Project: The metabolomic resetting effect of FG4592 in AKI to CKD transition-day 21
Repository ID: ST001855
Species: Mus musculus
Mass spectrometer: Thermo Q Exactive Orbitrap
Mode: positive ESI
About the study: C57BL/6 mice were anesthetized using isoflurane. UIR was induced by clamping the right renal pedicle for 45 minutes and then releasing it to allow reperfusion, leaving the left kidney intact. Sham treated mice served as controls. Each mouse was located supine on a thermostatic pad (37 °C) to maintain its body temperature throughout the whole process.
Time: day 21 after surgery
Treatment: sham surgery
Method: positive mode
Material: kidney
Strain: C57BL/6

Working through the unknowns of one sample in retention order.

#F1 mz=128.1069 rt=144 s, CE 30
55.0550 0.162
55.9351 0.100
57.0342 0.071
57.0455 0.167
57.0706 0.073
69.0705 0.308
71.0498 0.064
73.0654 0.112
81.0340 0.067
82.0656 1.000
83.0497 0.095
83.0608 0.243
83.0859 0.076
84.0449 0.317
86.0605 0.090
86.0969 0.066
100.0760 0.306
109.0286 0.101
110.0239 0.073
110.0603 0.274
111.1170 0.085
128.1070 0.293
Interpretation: C7H14NO+; most likely C7H13NO as [M+H]+. No structure assigned. Confidence 0.80. The spectrum may be mixed.
Assigned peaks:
128.1070 C7H14NO+ precursor
100.0760 C5H10NO+ loss of C2H4
86.0969 C5H12N+ loss of C2H2O
86.0605 C4H8NO+ loss of C3H6
84.0449 C4H6NO+ loss of C3H8
83.0859 C6H11+ loss of CH3NO
83.0497 C5H7O+ loss of C2H7N
82.0656 C5H8N+ loss of C2H6O
73.0654 C4H9O+ loss of C3H5N
71.0498 C4H7O+ loss of C3H7N
69.0705 C5H9+ loss of C2H5NO
57.0706 C4H9+ loss of C3H5NO
57.0342 C3H5O+ loss of C4H9N
55.0550 C4H7+ loss of C3H7NO

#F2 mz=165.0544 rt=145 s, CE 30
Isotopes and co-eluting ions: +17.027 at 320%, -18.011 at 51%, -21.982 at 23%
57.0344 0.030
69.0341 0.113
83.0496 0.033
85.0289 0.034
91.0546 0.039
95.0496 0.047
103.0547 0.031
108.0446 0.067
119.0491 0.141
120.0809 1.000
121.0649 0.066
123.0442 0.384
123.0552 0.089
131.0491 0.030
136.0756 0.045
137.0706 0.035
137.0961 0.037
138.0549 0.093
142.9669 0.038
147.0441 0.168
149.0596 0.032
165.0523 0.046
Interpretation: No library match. Formula: undetermined. Precursor loses H2O to 147.0441, C2H2O to 123.0442, CH2O2 to 119.0491. Fragments with one fitting formula: 123.0552 C6H7N2O+, 123.0442 C7H7O2+, 121.0649 C8H9O+, 108.0446 C6H6NO+, 69.0341 C4H5O+.

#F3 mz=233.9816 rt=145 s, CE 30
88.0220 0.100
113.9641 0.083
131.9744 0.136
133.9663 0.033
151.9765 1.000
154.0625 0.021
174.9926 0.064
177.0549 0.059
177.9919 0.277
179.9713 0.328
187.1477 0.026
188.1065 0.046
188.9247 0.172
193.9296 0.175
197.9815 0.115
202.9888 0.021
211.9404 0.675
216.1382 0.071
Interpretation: Reads as inorganic or metal-containing ion. Confidence 0.65.

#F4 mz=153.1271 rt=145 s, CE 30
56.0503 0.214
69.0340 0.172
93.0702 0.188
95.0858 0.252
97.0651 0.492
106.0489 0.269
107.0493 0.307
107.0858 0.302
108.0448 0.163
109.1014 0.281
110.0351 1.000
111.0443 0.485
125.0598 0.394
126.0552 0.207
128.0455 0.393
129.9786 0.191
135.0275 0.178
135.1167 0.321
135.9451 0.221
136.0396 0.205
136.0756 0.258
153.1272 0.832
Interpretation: Composition C10H17O+; not identified further. The spectrum may be mixed.

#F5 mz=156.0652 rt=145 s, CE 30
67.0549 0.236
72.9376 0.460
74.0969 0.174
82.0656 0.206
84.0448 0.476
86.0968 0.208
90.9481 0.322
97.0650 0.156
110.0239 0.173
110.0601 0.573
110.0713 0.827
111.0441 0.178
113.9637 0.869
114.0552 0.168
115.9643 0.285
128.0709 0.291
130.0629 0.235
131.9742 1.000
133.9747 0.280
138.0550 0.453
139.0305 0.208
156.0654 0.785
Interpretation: Composition C7H10NO3+; not identified further. This ion alone may not settle the call. The spectrum may be mixed.

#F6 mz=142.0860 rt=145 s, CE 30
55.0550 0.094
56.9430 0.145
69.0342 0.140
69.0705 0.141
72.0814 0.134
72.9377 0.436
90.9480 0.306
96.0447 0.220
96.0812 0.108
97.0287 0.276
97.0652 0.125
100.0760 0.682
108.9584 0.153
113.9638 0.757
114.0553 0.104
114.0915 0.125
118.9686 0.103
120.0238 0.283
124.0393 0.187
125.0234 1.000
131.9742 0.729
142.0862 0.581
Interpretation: Composition C7H12NO2+; not identified further. Much of the strong signal is not assigned to this ion. The spectrum may be mixed.

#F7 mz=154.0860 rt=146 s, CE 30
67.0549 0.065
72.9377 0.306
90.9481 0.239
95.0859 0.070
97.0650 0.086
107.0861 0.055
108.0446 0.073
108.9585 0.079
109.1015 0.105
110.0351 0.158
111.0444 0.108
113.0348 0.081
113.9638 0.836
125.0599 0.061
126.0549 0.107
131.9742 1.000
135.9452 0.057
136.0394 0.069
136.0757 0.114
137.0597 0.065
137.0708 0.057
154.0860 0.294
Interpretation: Best ion formula, uncertain: C8H12NO2+. The spectrum may be mixed.

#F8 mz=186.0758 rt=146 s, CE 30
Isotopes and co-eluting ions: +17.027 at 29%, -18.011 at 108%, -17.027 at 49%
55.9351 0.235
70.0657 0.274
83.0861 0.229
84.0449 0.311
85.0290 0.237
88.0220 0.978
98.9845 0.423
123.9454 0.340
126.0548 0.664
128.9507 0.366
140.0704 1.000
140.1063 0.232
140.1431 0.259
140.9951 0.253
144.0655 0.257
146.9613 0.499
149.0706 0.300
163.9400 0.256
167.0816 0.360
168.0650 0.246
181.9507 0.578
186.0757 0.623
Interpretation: Composition C8H12NO4+; not identified further.
